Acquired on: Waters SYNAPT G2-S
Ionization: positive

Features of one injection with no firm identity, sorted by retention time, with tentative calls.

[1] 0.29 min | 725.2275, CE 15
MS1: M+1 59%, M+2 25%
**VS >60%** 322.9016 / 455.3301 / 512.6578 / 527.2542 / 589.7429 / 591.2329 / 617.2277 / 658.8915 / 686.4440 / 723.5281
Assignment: Best ion formula, uncertain: C33H41O18+. Some main peaks are unassigned, so the spectrum may be mixed.

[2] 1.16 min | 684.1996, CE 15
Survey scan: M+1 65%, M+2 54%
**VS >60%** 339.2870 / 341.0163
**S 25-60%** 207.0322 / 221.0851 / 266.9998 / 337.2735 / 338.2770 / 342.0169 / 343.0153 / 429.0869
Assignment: No formula scored well. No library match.

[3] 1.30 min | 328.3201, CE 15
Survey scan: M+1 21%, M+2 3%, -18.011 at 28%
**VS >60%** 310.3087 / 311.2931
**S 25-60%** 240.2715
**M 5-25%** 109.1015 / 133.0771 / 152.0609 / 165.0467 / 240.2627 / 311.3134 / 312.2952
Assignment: Tentatively NAE 18:0, CCCCCCCCCCCCCCCCCC(=O)NCCO or a related isomer (C20H41NO2, [M+H]+).
Assigned peaks: 109.1015: C8H13+; 310.3087: C20H40NO+ (H2O lost); 311.2931: C20H39O2+ (NH3 lost)
Chance of each structure for C20H41NO2 [M+H]+: NAE 18:0, CCCCCCCCCCCCCCCCCC(=O)NCCO, p=0.57; not listed, p=0.43

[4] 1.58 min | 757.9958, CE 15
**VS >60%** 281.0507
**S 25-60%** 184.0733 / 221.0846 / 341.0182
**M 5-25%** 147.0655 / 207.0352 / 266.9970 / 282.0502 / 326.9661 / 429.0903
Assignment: Reads as siloxane background ion. The spectrum may be mixed.

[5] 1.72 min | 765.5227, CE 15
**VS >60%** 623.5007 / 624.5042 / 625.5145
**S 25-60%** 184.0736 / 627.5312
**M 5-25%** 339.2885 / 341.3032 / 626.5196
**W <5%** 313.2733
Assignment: The ion is C43H75NO8P+. Likely class: Glycerophospholipids. What was isolated is the M+1 isotope of that ion.

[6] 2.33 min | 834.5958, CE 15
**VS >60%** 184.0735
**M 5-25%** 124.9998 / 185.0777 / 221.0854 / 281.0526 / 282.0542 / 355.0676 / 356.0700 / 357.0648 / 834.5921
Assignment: Likely formula C48H84NO8P ([M+H]+, ion C48H85NO8P+). Likely class: Glycerophospholipids. The spectrum may be mixed.
Assigned peaks: 124.9998: C2H6O4P+; 184.0735: C5H15NO4P+; 834.5921: C48H85NO8P+ (precursor)

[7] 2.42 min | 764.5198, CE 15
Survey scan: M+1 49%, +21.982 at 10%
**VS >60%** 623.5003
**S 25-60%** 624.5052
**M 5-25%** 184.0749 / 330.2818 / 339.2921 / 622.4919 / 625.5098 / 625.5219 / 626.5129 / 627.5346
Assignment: The ion is C43H75NO8P+.

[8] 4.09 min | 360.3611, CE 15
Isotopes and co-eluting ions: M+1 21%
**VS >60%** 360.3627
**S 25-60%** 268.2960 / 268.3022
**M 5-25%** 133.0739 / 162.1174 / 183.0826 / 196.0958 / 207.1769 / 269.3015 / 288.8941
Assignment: Best ion formula, uncertain: C25H46N+.

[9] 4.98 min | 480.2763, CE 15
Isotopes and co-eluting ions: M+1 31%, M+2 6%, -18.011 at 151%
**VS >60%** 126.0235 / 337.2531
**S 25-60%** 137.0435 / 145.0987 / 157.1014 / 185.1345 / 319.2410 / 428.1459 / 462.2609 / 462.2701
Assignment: Best ion formula, uncertain: C26H42NO5S+.

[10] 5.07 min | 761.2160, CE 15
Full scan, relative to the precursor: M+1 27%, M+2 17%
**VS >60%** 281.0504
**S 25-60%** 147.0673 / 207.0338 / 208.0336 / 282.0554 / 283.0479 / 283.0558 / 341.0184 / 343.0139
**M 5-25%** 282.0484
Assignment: Reads as siloxane background ion.

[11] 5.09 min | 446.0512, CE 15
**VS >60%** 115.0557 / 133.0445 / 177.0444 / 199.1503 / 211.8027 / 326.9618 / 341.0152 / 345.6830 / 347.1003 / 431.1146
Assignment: Best ion formula, uncertain: C20H21BrN3O2S+.

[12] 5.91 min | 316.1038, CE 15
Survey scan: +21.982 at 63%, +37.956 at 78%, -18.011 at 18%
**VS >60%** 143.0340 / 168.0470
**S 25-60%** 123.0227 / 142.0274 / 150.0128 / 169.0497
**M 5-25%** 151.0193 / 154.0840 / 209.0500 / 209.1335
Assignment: No formula scored well. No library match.

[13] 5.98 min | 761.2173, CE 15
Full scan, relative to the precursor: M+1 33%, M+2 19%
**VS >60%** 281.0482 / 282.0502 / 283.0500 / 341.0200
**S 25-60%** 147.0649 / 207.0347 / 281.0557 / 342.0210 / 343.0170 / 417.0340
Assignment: Reads as siloxane background ion. This scan alone may not settle the call.

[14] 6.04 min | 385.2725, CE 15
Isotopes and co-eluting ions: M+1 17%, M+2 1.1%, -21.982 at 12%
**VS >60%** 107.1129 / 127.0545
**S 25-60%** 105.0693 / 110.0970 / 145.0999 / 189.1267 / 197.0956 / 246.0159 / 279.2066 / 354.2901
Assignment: Fragments with one fitting formula: 127.0545 C10H7+, 110.0970 C7H12N+. No formula scored well. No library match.

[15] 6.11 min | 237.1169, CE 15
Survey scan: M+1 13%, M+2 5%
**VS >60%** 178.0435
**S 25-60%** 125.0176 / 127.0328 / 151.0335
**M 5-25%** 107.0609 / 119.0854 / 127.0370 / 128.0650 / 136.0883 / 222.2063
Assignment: Mass differences fit C3H9N to 178.0435. Fragments with one fitting formula: 119.0854 C9H11+. Tentative formulas, best first: C11H17N4S+ 0.14. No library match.

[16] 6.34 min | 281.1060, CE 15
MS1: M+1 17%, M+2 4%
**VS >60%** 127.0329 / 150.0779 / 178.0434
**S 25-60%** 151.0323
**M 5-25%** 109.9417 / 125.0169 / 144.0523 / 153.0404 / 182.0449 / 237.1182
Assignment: Mass differences fit CO2 to 237.1182. Tentative formulas, best first: C12H17N4O2S+ 0.54. Assuming C12H17N4O2S+: fragment formulas: 237.1182 C11H17N4S+, 178.0434 C8H8N3S+, 153.0404 C5H5N4O2+, 151.0323 C7H7N2S+, 127.0329 C5H7N2S+, 125.0169 C5H5N2S+. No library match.

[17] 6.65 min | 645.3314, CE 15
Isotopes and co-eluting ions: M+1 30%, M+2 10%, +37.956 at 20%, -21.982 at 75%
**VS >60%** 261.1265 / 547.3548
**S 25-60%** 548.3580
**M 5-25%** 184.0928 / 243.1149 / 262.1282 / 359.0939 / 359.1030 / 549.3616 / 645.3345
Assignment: Likely formula C31H53N2O8PS ([M+H]+, ion C31H54N2O8PS+).

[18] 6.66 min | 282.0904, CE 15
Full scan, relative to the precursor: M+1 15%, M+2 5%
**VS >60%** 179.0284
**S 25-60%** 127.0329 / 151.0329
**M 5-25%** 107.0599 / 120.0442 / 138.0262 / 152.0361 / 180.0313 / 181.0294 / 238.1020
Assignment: Best ion formula, uncertain: C12H16N3O3S+.
Assigned peaks: 107.0599: C6H7N2+; 120.0442: C7H6NO+; 127.0329: C5H7N2S+; 151.0329: C7H7N2S+; 179.0284: C8H7N2OS+; 238.1020: C11H16N3OS+ (CO2 lost)

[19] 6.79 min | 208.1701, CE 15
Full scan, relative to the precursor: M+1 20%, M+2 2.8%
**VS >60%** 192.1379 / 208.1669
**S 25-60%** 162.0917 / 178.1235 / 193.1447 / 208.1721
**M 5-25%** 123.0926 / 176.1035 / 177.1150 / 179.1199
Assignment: Best ion formula, uncertain: C13H22NO+.
Assigned peaks: 178.1235: C11H16NO+ (C2H6 lost); 192.1379: C12H18NO+ (CH4 lost); 208.1721: C13H22NO+ (precursor)
Chance of each structure for C13H21NO [M+H]+: CC(C)(C)c1ccc(O)c(C(C)(C)C)n1 (in silico), p=0.13; not listed, p=0.87

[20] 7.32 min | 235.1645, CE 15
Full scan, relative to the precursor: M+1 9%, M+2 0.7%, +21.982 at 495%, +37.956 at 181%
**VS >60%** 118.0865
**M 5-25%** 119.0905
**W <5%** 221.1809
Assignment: Best ion formula, uncertain: C10H23N2O4+.
Assigned peaks: 118.0865: C5H12NO2+

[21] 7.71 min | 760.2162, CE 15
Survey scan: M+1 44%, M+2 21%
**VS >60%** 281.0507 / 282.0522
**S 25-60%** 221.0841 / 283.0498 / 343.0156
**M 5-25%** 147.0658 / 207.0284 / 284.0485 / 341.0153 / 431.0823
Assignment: Reads as siloxane background ion.

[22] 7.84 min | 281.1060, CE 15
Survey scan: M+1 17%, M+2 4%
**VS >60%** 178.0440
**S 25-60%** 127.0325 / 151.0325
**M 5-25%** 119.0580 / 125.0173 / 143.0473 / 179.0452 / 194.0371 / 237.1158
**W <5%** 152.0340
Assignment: Tentative formulas, best first: C12H17N4O2S+ 0.50. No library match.

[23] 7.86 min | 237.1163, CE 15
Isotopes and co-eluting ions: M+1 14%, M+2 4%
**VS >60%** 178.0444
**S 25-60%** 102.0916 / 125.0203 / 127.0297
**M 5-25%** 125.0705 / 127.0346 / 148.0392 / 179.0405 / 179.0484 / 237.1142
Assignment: Mass differences fit C3H9N to 178.0444. No formula scored well. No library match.

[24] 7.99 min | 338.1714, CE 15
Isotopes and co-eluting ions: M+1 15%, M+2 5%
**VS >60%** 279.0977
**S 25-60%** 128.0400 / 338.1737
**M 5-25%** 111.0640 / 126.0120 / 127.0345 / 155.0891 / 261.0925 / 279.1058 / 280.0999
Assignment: Mass differences fit C3H9N to 279.0977. No formula scored well. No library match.

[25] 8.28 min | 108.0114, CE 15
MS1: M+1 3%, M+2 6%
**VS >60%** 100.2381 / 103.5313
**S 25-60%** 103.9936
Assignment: Best ion formula, uncertain: C2H6NO2S+. This ion alone may not settle the call. Some main peaks are unassigned, so the spectrum may be mixed.

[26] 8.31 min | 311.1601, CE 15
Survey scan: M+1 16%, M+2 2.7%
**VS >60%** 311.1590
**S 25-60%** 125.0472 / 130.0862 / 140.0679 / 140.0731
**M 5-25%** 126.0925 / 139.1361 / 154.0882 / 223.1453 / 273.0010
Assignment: Best ion formula, uncertain: C15H23N2O5+. This scan alone may not settle the call.

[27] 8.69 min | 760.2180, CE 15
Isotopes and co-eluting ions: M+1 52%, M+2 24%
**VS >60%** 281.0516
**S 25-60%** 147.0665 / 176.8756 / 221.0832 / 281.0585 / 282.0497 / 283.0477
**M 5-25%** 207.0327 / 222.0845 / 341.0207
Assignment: Reads as siloxane background ion.

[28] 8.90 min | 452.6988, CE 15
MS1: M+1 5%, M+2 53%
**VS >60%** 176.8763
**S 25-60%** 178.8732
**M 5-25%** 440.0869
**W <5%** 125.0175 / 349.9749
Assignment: Reads as inorganic or metal-containing ion.

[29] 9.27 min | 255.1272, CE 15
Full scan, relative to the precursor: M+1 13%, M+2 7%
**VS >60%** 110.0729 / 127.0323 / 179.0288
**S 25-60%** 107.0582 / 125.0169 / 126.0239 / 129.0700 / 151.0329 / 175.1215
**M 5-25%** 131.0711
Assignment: No formula scored well. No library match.

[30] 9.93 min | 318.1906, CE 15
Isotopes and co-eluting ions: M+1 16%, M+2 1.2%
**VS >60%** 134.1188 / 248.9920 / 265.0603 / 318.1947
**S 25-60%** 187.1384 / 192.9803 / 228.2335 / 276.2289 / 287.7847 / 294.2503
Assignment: Fragments with one fitting formula: 134.1188 C6H16NO2+. No formula scored well. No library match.

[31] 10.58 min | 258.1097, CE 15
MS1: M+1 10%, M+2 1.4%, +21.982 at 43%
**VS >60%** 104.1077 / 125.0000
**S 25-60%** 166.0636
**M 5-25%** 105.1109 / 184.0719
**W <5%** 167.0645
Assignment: The ion is C8H21NO6P+. This scan alone may not settle the call.
Assigned peaks: 104.1077: C5H14NO+; 125.0000: C2H6O4P+; 166.0636: C5H13NO3P+ (C3H8O3 lost)

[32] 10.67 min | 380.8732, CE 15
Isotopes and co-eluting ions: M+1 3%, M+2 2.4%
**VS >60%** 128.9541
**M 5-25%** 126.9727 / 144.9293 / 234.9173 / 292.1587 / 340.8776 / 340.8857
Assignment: Reads as inorganic or metal-containing ion.

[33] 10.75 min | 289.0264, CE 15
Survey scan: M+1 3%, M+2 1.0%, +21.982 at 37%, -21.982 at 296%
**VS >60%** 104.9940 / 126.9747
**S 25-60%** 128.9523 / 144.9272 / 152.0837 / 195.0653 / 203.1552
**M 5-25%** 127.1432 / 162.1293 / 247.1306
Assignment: Mass differences fit C6H10O5 to 126.9747. No formula scored well. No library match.

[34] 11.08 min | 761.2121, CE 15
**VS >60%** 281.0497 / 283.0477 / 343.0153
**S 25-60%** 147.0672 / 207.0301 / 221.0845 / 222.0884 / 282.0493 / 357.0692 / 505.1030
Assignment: Reads as siloxane background ion. This scan alone may not settle the call. The spectrum may be mixed.
